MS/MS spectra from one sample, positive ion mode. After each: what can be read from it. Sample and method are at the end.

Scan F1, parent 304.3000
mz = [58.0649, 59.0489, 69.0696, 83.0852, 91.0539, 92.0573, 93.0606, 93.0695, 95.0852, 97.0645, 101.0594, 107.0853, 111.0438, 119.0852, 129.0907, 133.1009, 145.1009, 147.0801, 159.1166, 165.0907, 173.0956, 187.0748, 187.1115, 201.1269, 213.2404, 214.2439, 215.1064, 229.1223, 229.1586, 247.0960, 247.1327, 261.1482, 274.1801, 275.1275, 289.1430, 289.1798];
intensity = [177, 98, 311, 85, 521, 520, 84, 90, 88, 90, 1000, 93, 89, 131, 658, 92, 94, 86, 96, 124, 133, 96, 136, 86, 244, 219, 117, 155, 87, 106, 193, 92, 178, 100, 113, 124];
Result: The ion is C21H38N+. A better scan would help confirm this. Much of the strong signal is not assigned to this ion. Observed at 8.7 min.

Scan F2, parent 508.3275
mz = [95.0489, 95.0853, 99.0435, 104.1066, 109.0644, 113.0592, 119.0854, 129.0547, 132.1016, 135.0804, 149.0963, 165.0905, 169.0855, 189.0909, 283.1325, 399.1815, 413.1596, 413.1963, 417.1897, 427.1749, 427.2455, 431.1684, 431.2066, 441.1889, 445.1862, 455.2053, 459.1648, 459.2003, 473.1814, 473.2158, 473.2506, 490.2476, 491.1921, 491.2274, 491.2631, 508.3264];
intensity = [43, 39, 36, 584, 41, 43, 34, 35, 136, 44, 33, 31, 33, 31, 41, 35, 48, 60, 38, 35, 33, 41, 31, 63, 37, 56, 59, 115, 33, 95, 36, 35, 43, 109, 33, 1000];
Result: Tentatively CCC=CCC=CCC=CCC=CCC=CCC(=O)OCC(O)COC(OCC[N+](C)(C)C)C(=O)[O-] or a related isomer (C28H45NO7, [M+H]+). A better scan would help confirm this. Observed at 8.5 min.
Chance of each structure for C28H45NO7 [M+H]+: CCC=CCC=CCC=CCC=CCC=CCC(=O)OCC(O)COC(OCC[N+](C)(C)C)C(=O)[O-] 0.66; something else 0.34
Annotated peaks: 508.3264 C28H46NO7+ precursor; 189.0909 C12H13O2+; 169.0855 C9H13O3+; 165.0905 C10H13O2+; 149.0963 C10H13O+; 135.0804 C9H11O+; 132.1016 C6H14NO2+; 129.0547 C6H9O3+; 119.0854 C9H11+; 113.0592 C6H9O2+; 109.0644 C7H9O+; 104.1066 C5H14NO+; 99.0435 C5H7O2+; 95.0853 C7H11+; 95.0489 C6H7O+

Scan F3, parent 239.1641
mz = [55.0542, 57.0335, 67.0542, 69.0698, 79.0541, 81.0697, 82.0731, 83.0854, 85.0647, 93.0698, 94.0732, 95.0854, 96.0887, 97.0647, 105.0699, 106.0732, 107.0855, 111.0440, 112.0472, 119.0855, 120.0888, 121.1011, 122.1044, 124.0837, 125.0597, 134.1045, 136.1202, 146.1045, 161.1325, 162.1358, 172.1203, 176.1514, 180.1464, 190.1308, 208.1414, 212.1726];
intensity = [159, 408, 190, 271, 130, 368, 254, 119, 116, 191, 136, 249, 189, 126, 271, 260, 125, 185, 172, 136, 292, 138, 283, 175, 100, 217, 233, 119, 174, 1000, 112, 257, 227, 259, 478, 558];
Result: Best ion formula, uncertain: C14H23O3+. Much of the strong signal is not assigned to this ion. Observed at 8.9 min.

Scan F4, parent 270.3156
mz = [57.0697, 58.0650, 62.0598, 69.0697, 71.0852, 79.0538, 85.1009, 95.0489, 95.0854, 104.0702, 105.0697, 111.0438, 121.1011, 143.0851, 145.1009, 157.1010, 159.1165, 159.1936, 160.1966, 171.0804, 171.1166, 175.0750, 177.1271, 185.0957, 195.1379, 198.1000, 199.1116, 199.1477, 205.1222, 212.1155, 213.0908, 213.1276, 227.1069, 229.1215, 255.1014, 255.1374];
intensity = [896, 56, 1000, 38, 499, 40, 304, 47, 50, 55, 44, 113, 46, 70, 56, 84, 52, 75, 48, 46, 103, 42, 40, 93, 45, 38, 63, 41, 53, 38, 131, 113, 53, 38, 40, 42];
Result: The ion is C18H40N+. Observed at 8.5 min.
Annotated peaks: 85.1009 C6H13+; 71.0852 C5H11+; 58.0650 C3H8N+; 57.0697 C4H9+

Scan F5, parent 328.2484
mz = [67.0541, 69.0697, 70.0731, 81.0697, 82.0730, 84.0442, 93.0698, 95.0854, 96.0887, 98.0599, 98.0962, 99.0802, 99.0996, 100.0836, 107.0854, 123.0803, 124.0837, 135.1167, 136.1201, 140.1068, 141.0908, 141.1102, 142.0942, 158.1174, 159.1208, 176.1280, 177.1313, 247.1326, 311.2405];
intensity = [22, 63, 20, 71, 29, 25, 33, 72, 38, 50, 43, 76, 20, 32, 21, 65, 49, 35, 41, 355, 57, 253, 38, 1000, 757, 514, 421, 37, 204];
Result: Tentatively CC(C)CC1NC(=O)CCCCCCCC(C)OC(=O)CC1O or a related isomer (C18H33NO4, [M+H]+). Observed at 8.5 min.
Annotated peaks: 176.1280 C8H18NO3+; 158.1174 C8H16NO2+; 141.0908 C8H13O2+; 140.1068 C8H14NO+; 123.0803 C8H11O+; 99.0802 C6H11O+; 98.0962 C6H12N+; 98.0599 C5H8NO+; 95.0854 C7H11+; 81.0697 C6H9+; 69.0697 C5H9+

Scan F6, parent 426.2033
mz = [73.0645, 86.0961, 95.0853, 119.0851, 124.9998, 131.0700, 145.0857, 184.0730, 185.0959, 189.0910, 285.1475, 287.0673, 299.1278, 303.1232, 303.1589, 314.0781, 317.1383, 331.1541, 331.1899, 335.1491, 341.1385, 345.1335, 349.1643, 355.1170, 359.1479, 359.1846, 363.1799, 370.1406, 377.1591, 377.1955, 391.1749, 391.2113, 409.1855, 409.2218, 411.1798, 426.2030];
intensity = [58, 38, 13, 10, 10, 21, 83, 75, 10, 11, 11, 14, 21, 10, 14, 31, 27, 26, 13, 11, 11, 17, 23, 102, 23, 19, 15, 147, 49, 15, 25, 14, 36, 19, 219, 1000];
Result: Mass differences fit C4H8 to 370.1406. By mass alone: 145.0857 C7H13O3+, 131.0700 C6H11O3+, 95.0853 C7H11+, 86.0961 C5H12N+, 73.0645 C4H9O+. Observed at 8.6 min.

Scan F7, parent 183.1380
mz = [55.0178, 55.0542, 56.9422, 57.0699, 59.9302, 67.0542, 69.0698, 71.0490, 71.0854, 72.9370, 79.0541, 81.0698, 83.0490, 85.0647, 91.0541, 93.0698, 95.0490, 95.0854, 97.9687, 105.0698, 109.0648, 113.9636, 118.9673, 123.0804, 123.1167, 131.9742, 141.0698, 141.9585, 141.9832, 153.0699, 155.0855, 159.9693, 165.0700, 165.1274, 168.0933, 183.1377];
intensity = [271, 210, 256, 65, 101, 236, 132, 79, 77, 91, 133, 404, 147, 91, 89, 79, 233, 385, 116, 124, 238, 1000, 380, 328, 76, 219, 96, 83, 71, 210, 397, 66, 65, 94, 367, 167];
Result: Ion C11H19O2+, likely [M+H]+ of C11H18O2; structure open. Observed at 8.7 min.

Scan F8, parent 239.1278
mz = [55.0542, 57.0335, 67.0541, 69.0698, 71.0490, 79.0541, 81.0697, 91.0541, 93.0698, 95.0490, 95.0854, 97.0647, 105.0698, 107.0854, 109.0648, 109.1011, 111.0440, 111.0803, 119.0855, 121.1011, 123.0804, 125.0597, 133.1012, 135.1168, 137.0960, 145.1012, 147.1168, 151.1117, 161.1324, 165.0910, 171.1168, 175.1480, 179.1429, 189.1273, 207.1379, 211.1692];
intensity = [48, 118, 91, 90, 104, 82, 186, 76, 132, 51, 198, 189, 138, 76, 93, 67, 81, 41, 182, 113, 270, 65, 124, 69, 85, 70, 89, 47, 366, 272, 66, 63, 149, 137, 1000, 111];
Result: Ion C13H19O4+, likely [M+H]+ of C13H18O4; structure open. Observed at 8.8 min.
Annotated peaks: 165.0910 C10H13O2+ (C3H6O2 lost); 161.1324 C12H17+ (CH2O4 lost); 151.1117 C10H15O+ (C3H4O3 lost); 147.1168 C11H15+ (C2H4O4 lost); 145.1012 C11H13+ (C2H6O4 lost); 137.0960 C9H13O+; 135.1168 C10H15+; 133.1012 C10H13+; 125.0597 C7H9O2+; 123.0804 C8H11O+; 121.1011 C9H13+; 119.0855 C9H11+; 111.0803 C7H11O+; 111.0440 C6H7O2+; 109.1011 C8H13+; 109.0648 C7H9O+; 107.0854 C8H11+; 105.0698 C8H9+; 97.0647 C6H9O+; 95.0854 C7H11+; 95.0490 C6H7O+; 93.0698 C7H9+; 91.0541 C7H7+; 81.0697 C6H9+; 79.0541 C6H7+; 71.0490 C4H7O+; 69.0698 C5H9+; 67.0541 C5H7+; 57.0335 C3H5O+; 55.0542 C4H7+

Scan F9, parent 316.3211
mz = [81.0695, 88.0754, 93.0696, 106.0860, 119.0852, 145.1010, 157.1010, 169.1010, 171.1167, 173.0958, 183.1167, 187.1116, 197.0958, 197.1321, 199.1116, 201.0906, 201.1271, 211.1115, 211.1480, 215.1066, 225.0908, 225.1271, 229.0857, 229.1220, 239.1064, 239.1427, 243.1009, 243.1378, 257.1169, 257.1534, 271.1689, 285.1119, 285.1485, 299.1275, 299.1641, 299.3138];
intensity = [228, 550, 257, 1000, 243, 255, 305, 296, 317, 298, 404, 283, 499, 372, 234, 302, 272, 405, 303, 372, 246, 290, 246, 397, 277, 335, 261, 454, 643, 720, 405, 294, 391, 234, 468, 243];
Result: Best ion formula, uncertain: C19H42NO2+. Much of the strong signal is not assigned to this ion. Observed at 8.6 min.

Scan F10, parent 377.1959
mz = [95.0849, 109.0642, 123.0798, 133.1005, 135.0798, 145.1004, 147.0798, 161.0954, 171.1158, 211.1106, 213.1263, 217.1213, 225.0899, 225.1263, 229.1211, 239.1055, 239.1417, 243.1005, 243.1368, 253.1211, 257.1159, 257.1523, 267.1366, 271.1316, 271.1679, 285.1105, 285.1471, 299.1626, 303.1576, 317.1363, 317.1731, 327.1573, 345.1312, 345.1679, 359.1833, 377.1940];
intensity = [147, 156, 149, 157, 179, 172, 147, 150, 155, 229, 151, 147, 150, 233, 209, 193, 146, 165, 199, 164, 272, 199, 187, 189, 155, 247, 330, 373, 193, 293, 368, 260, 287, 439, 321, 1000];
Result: Ion C21H29O6+, likely [M+H]+ of C21H28O6; structure open. Observed at 8.8 min.
Annotated peaks: 377.1940 C21H29O6+ precursor; 303.1576 C18H23O4+ (C3H6O2 lost); 271.1679 C18H23O2+; 271.1316 C17H19O3+; 267.1366 C18H19O2+; 257.1523 C17H21O2+; 257.1159 C16H17O3+; 243.1368 C16H19O2+; 243.1005 C15H15O3+; 239.1417 C17H19O+; 229.1211 C15H17O2+; 225.1263 C16H17O+; 217.1213 C14H17O2+; 213.1263 C15H17O+; 211.1106 C15H15O+; 171.1158 C13H15+; 161.0954 C11H13O+; 147.0798 C10H11O+; 145.1004 C11H13+; 135.0798 C9H11O+; 133.1005 C10H13+; 123.0798 C8H11O+; 109.0642 C7H9O+; 95.0849 C7H11+

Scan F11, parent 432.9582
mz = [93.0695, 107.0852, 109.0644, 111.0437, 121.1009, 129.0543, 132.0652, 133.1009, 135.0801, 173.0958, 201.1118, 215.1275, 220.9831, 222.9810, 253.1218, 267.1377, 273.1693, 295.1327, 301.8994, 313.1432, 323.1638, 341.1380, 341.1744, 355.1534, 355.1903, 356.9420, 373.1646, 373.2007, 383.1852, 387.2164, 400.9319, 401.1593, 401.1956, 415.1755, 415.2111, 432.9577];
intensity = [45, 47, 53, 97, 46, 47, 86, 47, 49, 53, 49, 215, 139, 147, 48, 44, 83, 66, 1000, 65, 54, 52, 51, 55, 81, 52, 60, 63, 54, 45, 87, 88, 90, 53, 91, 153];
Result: Tentative formulas, best first: C18H11BrClN2O4+, score 0.15. By mass alone: 132.0652 C5H10NO3+, 111.0437 C6H7O2+, 109.0644 C7H9O+. Observed at 8.7 min.

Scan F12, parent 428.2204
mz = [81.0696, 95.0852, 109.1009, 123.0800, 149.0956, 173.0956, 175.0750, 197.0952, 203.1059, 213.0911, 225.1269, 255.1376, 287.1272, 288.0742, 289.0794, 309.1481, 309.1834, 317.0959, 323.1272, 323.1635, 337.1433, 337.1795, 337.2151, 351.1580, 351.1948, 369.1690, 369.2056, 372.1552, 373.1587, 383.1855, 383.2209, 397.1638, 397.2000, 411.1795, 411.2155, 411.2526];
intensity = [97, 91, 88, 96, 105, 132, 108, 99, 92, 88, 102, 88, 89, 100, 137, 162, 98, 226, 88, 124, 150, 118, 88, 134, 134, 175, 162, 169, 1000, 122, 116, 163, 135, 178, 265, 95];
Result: By mass alone: 149.0956 C10H13O+, 123.0800 C8H11O+, 109.1009 C8H13+, 95.0852 C7H11+, 81.0696 C6H9+. Observed at 8.6 min.

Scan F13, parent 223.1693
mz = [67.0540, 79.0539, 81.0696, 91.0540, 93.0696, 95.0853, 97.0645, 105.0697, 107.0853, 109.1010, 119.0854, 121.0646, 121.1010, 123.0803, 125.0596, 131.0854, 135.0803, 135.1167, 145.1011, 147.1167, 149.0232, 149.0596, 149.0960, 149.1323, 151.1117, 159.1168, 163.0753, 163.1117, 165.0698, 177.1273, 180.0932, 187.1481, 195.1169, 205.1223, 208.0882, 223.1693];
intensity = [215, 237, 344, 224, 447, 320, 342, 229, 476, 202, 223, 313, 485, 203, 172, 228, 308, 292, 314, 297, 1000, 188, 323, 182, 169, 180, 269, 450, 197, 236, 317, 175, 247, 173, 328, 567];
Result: The ion is C14H23O2+. Observed at 8.7 min.
Annotated peaks: 223.1693 C14H23O2+ precursor; 187.1481 C14H19+ (2 H2O lost); 177.1273 C12H17O+ (C2H6O lost); 163.1117 C11H15O+ (C3H8O lost); 159.1168 C12H15+ (C2H8O2 lost); 151.1117 C10H15O+ (C4H8O lost); 149.1323 C11H17+ (C3H6O2 lost); 149.0960 C10H13O+ (C4H10O lost); 147.1167 C11H15+ (C3H8O2 lost); 145.1011 C11H13+ (C3H10O2 lost); 135.1167 C10H15+ (C4H8O2 lost); 135.0803 C9H11O+ (C5H12O lost); 125.0596 C7H9O2+ (C7H14 lost); 123.0803 C8H11O+; 121.1010 C9H13+; 121.0646 C8H9O+; 119.0854 C9H11+; 109.1010 C8H13+; 107.0853 C8H11+; 105.0697 C8H9+; 97.0645 C6H9O+; 95.0853 C7H11+; 93.0696 C7H9+; 91.0540 C7H7+; 81.0696 C6H9+; 79.0539 C6H7+; 67.0540 C5H7+

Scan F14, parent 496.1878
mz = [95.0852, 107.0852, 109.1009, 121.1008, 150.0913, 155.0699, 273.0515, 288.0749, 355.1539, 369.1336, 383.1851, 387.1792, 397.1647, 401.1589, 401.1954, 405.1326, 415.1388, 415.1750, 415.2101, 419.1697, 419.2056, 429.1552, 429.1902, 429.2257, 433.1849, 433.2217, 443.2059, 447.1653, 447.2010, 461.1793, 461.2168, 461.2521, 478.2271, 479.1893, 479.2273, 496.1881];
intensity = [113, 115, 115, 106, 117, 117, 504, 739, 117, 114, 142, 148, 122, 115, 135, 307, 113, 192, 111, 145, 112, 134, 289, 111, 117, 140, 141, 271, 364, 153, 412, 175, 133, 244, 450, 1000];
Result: By mass alone: 155.0699 C8H11O3+, 150.0913 C9H12NO+, 121.1008 C9H13+, 109.1009 C8H13+, 107.0852 C8H11+, 95.0852 C7H11+. Observed at 8.7 min.

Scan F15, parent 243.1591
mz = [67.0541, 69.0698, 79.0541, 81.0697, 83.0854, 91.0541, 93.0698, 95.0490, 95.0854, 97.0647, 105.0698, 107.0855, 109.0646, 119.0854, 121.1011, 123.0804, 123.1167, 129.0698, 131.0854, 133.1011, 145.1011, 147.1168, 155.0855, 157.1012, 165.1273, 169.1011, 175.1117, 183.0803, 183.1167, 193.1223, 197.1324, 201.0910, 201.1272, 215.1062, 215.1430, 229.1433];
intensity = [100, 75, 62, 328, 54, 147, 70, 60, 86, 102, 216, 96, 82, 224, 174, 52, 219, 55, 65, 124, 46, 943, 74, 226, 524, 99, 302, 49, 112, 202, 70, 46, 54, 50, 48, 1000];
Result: A weak lead: FA 12:2;O2 methyl ester, C13H22O4, [M+H]+. Observed at 8.6 min.
Annotated peaks: 229.1433 C12H21O4+ (CH2 lost); 193.1223 C12H17O2+ (CH6O2 lost); 175.1117 C12H15O+ (CH8O3 lost); 165.1273 C11H17O+ (C2H6O3 lost); 157.1012 C12H13+ (CH10O4 lost); 155.0855 C12H11+ (CH12O4 lost); 147.1168 C11H15+ (C2H8O4 lost); 145.1011 C11H13+ (C2H10O4 lost); 133.1011 C10H13+; 131.0854 C10H11+; 129.0698 C10H9+; 123.1167 C9H15+; 123.0804 C8H11O+; 121.1011 C9H13+; 119.0854 C9H11+; 109.0646 C7H9O+; 107.0855 C8H11+; 105.0698 C8H9+; 97.0647 C6H9O+; 95.0854 C7H11+; 95.0490 C6H7O+; 93.0698 C7H9+; 91.0541 C7H7+; 83.0854 C6H11+; 81.0697 C6H9+; 79.0541 C6H7+; 69.0698 C5H9+; 67.0541 C5H7+

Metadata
Acquired on: Orbitrap Fusion Lumos
Run details: method: positive mode, MS2, Orbitrap Fusion Lumos; material: marine dissolved organic matter
Dataset: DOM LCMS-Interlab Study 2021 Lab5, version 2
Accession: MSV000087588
